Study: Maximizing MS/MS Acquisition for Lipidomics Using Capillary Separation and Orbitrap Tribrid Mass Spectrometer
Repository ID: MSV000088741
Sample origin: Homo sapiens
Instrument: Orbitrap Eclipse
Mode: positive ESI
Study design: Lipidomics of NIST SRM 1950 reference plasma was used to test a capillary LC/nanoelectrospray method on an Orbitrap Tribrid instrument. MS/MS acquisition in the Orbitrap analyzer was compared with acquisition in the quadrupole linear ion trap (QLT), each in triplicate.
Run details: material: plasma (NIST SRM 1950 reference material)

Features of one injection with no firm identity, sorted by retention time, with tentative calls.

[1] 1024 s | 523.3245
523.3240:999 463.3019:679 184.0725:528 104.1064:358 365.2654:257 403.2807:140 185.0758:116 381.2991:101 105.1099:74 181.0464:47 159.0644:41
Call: Losses from the precursor: C2H4O2 to 463.3019. By mass alone: 104.1064 C5H14NO+. Often a marker: 104.1064 (choline); isomers are possible.

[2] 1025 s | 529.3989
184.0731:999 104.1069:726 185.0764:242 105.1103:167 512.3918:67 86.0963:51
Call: By mass alone: 104.1069 C5H14NO+, 86.0963 C5H12N+. Often a marker: 104.1069 (choline); isomers are possible. Candidate ion formulas, none certain: C32H53N2O4+ 0.11.

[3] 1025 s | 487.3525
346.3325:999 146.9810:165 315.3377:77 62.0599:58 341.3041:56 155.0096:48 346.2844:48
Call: Losses from the precursor: C2H8NO4P to 346.3325. By mass alone: 62.0599 C2H8NO+. Candidate ion formulas, none certain: C29H47N2O4+ 0.17.

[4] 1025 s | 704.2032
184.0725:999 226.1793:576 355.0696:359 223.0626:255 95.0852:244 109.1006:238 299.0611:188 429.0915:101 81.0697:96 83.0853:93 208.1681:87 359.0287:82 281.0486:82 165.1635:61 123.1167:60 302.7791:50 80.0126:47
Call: By mass alone: 165.1635 C12H21+, 123.1167 C9H15+, 109.1006 C8H13+, 95.0852 C7H11+, 83.0853 C6H11+, 81.0697 C6H9+.

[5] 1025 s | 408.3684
195.1224:999[C8H19O5+] 89.0594:758 133.0855:485 177.1117:91 151.0963:91[C6H15O4+] 107.0699:63[C4H11O3+]
Call: Tentatively 2-[2-[2-(2-tetradecoxyethoxy)ethoxy]ethoxy]ethanol, CCCCCCCCCCCCCCOCCOCCOCCOCCO or a related isomer (C22H46O5, [M+NH4]+).
Structure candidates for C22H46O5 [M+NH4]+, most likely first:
2-[2-[2-(2-tetradecoxyethoxy)ethoxy]ethoxy]ethanol, CCCCCCCCCCCCCCOCCOCCOCCOCCO, p=0.64
not listed, p=0.36

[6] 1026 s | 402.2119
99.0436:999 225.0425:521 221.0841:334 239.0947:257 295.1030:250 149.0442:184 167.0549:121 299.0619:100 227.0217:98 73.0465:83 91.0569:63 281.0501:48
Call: Reads as siloxane background ion.

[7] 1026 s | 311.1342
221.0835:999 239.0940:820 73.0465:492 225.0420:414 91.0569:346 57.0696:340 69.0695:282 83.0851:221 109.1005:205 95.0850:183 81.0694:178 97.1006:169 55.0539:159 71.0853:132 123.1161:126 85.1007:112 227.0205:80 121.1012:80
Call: Reads as metal adduct ion.

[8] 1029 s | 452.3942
133.0854:999 89.0593:913 239.1486:885[C10H23O6+] 177.1117:156 151.0961:91[C6H15O4+] 107.0699:83[C4H11O3+] 195.1223:82[C8H19O5+] 71.0853:64[C5H11+] 57.0697:46[C4H9+] 85.1008:45[C6H13+]
Call: Likely CCCCCCCCCCCCCCOCCOCCOCCOCCOCCO or a close isomer (C24H50O6, [M+NH4]+).
Structure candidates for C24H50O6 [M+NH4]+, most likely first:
CCCCCCCCCCCCCCOCCOCCOCCOCCOCCO, p=0.74
not listed, p=0.26

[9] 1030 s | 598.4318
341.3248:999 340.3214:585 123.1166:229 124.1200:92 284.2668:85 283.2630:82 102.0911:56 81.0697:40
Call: By mass alone: 123.1166 C9H15+, 102.0911 C5H12NO+.

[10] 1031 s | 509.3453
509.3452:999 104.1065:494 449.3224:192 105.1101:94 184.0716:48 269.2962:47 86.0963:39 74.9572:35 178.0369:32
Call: Best ion formula, uncertain: C27H50NaO7+. Another ion of the same compound would help confirm this.

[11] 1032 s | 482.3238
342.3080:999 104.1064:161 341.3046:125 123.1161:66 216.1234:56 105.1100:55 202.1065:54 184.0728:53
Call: Best ion formula, uncertain: C23H49NO7P+. Another ion of the same compound would help confirm this.

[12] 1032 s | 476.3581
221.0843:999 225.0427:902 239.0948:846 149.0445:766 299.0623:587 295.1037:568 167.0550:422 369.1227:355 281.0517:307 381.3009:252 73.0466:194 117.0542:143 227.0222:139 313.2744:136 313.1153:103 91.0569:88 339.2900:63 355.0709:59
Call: By mass alone: 149.0445 C5H9O5+, 117.0542 C5H9O3+.

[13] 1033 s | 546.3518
104.1066:999[C5H14NO+] 489.2849:721 105.1099:354 488.2820:147 86.0960:131[C5H12N+] 146.9811:127[C2H5NaO4P+] 106.1113:58 343.3106:54 184.0727:52
Call: Probably LPC 18:0, C26H54NO7P, as [M+Na]+.

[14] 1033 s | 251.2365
59.0490:999[C3H7O+ (C14H24 lost)] 251.2364:604[precursor] 125.0956:273[C8H13O+ (C9H18 lost)] 98.9839:258 149.0226:226 95.0852:206[C7H11+ (C10H20O lost)] 57.0697:196[C4H9+ (C13H22O lost)] 81.0697:173[C6H9+ (C11H22O lost)] 69.0697:171[C5H9+ (C12H22O lost)] 83.0852:150[C6H11+ (C11H20O lost)] 69.0333:138[C4H5O+ (C13H26 lost)] 97.0645:128[C6H9O+ (C11H22 lost)] 95.0488:119[C6H7O+ (C11H24 lost)] 55.0540:115[C4H7+ (C13H24O lost)] 121.1009:115[C9H13+ (C8H18O lost)] 83.0490:103[C5H7O+ (C12H24 lost)] 111.0800:93[C7H11O+ (C10H20 lost)] 57.0334:86[C3H5O+ (C14H26 lost)]
Call: Best ion formula, uncertain: C17H31O+. A better scan would help confirm this.
Structure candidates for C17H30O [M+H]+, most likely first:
5,5-dimethyl-3-nonylcyclohex-2-en-1-one, CCCCCCCCCC1=CC(=O)CC(C)(C)C1, p=0.32
not listed, p=0.68

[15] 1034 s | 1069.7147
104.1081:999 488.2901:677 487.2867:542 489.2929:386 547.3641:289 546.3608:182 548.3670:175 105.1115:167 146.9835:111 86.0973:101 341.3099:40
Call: Ion formula C52H108N2NaO14P2+; adduct and structure open. Another ion of the same compound would help confirm this.
